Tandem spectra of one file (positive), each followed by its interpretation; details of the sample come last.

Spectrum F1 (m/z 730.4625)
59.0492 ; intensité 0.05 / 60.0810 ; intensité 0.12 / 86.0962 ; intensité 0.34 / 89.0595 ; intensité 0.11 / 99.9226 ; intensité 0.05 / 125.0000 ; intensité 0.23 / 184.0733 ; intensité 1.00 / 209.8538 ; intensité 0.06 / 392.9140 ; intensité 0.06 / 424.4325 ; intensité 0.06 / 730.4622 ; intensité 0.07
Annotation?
Best ion formula, uncertain: C36H70NNaO10P+. (p = 0.66). RT 8.8 min.
Assigned peaks: m/z 730.4622 C36H70NNaO10P+ (precursor); m/z 86.0962 C5H12N+; m/z 60.0810 C3H10N+; m/z 59.0492 C3H7O+

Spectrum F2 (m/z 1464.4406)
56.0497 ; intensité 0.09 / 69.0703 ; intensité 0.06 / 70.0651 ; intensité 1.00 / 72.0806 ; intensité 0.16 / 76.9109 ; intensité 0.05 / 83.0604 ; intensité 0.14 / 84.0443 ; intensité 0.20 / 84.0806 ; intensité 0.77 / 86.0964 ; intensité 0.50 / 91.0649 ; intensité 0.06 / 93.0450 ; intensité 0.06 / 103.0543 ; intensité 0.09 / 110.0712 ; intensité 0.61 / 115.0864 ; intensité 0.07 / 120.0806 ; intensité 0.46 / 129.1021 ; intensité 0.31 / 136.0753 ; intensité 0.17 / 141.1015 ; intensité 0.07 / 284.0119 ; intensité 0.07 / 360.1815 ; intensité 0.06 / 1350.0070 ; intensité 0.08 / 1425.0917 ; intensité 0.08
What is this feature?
Low-mass fragments fit 136.0753 C8H10NO+, 129.1021 C6H13N2O+, 120.0806 C8H10N+, 115.0864 C5H11N2O+, 110.0712 C5H8N3+, 103.0543 C8H7+, 93.0450 C5H5N2+, 86.0964 C5H12N+, 84.0806 C5H10N+, 84.0443 C4H6NO+, 83.0604 C4H7N2+, 72.0806 C4H10N+, 70.0651 C4H8N+, 69.0703 C5H9+, 56.0497 C3H6N+. RT 7.8 min.

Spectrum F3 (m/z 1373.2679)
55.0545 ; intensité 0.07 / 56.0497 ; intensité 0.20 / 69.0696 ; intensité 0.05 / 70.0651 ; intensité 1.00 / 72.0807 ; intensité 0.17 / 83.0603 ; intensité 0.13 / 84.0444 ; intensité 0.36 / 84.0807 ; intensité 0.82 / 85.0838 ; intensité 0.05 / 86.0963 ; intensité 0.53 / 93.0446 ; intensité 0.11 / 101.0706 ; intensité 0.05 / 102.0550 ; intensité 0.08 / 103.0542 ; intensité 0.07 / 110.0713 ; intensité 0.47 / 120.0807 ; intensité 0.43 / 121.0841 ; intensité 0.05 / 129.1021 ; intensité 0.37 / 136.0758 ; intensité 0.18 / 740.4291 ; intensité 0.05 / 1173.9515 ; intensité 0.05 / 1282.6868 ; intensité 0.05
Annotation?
Low-mass fragments fit 136.0758 C8H10NO+, 129.1021 C6H13N2O+, 120.0807 C8H10N+, 110.0713 C5H8N3+, 103.0542 C8H7+, 102.0550 C4H8NO2+, 93.0446 C5H5N2+, 86.0963 C5H12N+, 84.0807 C5H10N+, 84.0444 C4H6NO+, 83.0603 C4H7N2+, 72.0807 C4H10N+, 70.0651 C4H8N+, 56.0497 C3H6N+, 55.0545 C4H7+. RT 7.5 min.

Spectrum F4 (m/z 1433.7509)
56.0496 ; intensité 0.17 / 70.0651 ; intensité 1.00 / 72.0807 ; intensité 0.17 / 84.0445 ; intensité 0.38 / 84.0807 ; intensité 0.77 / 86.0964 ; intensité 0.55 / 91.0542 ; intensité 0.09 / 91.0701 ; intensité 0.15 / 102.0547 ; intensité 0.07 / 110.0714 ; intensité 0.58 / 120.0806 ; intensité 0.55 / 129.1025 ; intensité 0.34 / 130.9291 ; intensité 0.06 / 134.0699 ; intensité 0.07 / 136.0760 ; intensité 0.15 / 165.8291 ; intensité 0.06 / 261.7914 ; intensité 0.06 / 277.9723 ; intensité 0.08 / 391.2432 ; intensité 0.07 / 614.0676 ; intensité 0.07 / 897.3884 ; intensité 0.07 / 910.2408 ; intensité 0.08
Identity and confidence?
Low-mass fragments fit 136.0760 C8H10NO+, 129.1025 C6H13N2O+, 120.0806 C8H10N+, 110.0714 C5H8N3+, 102.0547 C4H8NO2+, 91.0542 C7H7+, 86.0964 C5H12N+, 84.0807 C5H10N+, 84.0445 C4H6NO+, 72.0807 C4H10N+, 70.0651 C4H8N+, 56.0496 C3H6N+. RT 7.2 min.

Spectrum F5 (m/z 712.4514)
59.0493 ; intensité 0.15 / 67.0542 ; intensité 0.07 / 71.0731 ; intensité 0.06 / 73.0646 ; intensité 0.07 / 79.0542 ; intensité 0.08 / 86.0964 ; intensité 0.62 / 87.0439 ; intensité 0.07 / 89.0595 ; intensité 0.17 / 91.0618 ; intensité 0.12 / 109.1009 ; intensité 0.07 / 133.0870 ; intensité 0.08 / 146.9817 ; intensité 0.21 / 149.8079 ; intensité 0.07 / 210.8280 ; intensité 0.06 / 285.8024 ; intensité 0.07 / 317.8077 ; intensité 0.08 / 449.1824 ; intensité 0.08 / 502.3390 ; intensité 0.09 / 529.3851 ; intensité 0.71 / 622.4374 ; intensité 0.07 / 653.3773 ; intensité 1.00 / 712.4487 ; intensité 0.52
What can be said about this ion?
Tentatively the lipid PC 28:2;O (C36H68NO9P, [M+Na]+). (p = 0.51). RT 8.7 min.
Assigned peaks: m/z 712.4487 C36H68NNaO9P+ (precursor); m/z 653.3773 C33H59NaO9P+ loss of C3H9N; m/z 146.9817 C2H5NaO4P+; m/z 109.1009 C8H13+; m/z 87.0439 C4H7O2+; m/z 86.0964 C5H12N+; m/z 79.0542 C6H7+; m/z 73.0646 C4H9O+; m/z 67.0542 C5H7+; m/z 59.0493 C3H7O+

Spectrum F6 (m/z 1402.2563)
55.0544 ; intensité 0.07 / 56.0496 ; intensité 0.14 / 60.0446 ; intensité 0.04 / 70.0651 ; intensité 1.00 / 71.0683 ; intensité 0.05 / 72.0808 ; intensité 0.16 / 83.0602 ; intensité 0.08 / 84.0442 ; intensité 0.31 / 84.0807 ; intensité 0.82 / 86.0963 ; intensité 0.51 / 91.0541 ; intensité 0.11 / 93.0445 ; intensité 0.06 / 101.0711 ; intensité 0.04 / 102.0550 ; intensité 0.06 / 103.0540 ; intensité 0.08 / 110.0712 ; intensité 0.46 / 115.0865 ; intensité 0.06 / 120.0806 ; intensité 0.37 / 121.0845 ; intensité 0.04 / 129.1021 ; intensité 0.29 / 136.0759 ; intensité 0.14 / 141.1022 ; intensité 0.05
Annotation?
Low-mass fragments fit 141.1022 C7H13N2O+, 136.0759 C8H10NO+, 129.1021 C6H13N2O+, 120.0806 C8H10N+, 115.0865 C5H11N2O+, 110.0712 C5H8N3+, 103.0540 C8H7+, 102.0550 C4H8NO2+, 93.0445 C5H5N2+, 91.0541 C7H7+, 86.0963 C5H12N+, 84.0807 C5H10N+, 84.0442 C4H6NO+, 83.0602 C4H7N2+, 72.0808 C4H10N+, 70.0651 C4H8N+, 56.0496 C3H6N+, 55.0544 C4H7+. RT 7.5 min.

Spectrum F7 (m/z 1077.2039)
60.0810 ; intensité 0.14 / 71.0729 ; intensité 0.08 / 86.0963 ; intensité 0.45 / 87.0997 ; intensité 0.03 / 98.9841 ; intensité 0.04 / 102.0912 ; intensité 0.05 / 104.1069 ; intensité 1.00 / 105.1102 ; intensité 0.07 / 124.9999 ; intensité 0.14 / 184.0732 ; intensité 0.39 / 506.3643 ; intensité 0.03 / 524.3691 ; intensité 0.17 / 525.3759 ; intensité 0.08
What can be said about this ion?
Low-mass fragments fit 104.1069 C5H14NO+, 86.0963 C5H12N+, 60.0810 C3H10N+. RT 8.2 min.

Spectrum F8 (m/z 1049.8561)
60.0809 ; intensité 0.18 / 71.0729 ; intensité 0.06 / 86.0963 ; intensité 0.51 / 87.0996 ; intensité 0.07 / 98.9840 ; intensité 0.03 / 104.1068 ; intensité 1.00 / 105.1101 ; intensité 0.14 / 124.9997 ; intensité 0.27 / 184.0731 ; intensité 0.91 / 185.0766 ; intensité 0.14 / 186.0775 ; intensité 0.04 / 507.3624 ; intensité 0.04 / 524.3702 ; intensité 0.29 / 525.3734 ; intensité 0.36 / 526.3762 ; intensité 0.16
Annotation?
Low-mass fragments fit 104.1068 C5H14NO+, 86.0963 C5H12N+, 60.0809 C3H10N+. RT 8.2 min.

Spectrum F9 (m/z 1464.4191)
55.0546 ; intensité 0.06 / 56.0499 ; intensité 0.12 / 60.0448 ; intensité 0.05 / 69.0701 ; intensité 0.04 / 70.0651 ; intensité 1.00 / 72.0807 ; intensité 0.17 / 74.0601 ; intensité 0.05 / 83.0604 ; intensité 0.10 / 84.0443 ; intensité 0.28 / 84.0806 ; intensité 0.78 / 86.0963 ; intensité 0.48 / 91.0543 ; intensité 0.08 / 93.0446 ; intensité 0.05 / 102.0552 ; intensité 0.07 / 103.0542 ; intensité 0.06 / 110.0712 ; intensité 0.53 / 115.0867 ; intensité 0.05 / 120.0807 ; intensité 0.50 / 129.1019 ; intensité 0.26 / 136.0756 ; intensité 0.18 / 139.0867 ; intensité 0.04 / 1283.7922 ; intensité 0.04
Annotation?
Low-mass fragments fit 136.0756 C8H10NO+, 129.1019 C6H13N2O+, 120.0807 C8H10N+, 110.0712 C5H8N3+, 103.0542 C8H7+, 102.0552 C4H8NO2+, 93.0446 C5H5N2+, 91.0543 C7H7+, 86.0963 C5H12N+, 84.0806 C5H10N+, 84.0443 C4H6NO+, 83.0604 C4H7N2+, 74.0601 C3H8NO+, 72.0807 C4H10N+, 70.0651 C4H8N+, 60.0448 C2H6NO+, 56.0499 C3H6N+, 55.0546 C4H7+. RT 7.2 min.

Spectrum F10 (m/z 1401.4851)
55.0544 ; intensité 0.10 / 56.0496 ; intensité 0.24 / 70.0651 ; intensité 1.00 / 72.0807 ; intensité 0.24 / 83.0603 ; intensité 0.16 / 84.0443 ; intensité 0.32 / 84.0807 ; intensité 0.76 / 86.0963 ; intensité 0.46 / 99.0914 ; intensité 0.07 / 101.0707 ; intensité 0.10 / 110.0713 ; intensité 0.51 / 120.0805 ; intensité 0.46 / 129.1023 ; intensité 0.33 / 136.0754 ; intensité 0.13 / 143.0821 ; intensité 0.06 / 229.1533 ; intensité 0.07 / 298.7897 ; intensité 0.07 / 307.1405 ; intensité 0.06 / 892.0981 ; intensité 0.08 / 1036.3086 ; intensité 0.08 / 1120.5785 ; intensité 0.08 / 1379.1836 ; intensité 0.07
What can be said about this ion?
Low-mass fragments fit 136.0754 C8H10NO+, 129.1023 C6H13N2O+, 120.0805 C8H10N+, 110.0713 C5H8N3+, 101.0707 C4H9N2O+, 99.0914 C5H11N2+, 86.0963 C5H12N+, 84.0807 C5H10N+, 84.0443 C4H6NO+, 83.0603 C4H7N2+, 72.0807 C4H10N+, 70.0651 C4H8N+, 56.0496 C3H6N+, 55.0544 C4H7+. RT 7.1 min.

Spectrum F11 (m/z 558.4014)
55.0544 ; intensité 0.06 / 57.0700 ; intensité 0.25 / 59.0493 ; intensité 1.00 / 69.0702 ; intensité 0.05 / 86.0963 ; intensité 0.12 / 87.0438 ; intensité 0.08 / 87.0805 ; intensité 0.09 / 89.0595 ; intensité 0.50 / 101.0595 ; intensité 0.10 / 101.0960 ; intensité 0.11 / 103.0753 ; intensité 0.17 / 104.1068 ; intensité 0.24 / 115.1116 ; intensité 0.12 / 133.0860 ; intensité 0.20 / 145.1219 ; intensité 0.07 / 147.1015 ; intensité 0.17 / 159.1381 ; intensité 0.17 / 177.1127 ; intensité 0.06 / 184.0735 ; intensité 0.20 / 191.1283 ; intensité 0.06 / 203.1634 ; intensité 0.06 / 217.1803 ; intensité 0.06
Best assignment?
Formula candidates: C30H56NO8+ (91% of fragment height). Low-mass fragments fit 159.1381 C9H19O2+, 147.1015 C7H15O3+, 145.1219 C8H17O2+, 133.0860 C6H13O3+, 115.1116 C7H15O+, 104.1068 C5H14NO+, 103.0753 C5H11O2+, 101.0960 C6H13O+, 101.0595 C5H9O2+, 89.0595 C4H9O2+, 87.0805 C5H11O+, 87.0438 C4H7O2+, 86.0963 C5H12N+, 69.0702 C5H9+, 59.0493 C3H7O+, 57.0700 C4H9+, 55.0544 C4H7+. RT 7.6 min.

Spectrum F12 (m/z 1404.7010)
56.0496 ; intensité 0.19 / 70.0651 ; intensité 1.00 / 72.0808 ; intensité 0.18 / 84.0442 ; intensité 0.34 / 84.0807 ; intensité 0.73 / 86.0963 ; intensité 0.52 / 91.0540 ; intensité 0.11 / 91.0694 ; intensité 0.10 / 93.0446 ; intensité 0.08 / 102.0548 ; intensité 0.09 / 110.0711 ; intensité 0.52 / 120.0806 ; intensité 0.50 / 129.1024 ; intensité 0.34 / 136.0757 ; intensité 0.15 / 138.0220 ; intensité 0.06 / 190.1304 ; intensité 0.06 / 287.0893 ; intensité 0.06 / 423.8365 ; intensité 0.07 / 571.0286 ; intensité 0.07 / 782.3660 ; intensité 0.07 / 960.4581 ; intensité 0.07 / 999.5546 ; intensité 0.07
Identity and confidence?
Low-mass fragments fit 136.0757 C8H10NO+, 129.1024 C6H13N2O+, 120.0806 C8H10N+, 110.0711 C5H8N3+, 102.0548 C4H8NO2+, 93.0446 C5H5N2+, 91.0540 C7H7+, 86.0963 C5H12N+, 84.0807 C5H10N+, 84.0442 C4H6NO+, 72.0808 C4H10N+, 70.0651 C4H8N+, 56.0496 C3H6N+. RT 7.2 min.

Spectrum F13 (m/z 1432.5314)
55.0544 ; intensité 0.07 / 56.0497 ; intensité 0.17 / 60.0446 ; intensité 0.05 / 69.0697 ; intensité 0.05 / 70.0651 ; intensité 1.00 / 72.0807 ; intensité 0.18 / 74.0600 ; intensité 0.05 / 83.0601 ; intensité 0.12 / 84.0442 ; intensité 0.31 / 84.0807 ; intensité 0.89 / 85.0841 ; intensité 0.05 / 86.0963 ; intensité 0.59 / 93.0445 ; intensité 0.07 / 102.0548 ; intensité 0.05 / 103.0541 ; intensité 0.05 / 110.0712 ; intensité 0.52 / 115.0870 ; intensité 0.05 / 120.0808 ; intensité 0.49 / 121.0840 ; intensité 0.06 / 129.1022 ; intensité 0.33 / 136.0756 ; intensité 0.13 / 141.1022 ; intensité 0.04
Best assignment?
Low-mass fragments fit 136.0756 C8H10NO+, 129.1022 C6H13N2O+, 120.0808 C8H10N+, 110.0712 C5H8N3+, 103.0541 C8H7+, 93.0445 C5H5N2+, 86.0963 C5H12N+, 84.0807 C5H10N+, 84.0442 C4H6NO+, 83.0601 C4H7N2+, 72.0807 C4H10N+, 70.0651 C4H8N+, 56.0497 C3H6N+, 55.0544 C4H7+. RT 7.5 min.

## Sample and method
Organism: Mus musculus
Acquired on: Q Exactive
Preparation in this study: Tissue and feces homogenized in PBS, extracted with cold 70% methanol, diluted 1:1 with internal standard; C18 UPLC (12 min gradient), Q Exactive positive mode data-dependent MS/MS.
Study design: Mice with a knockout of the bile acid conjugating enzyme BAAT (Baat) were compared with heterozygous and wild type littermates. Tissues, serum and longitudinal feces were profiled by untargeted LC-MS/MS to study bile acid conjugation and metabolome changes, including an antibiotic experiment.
Genotype: wild type
Extract: 70% methanol
Material: blood serum
Study: BAAT knockout mouse metabolome
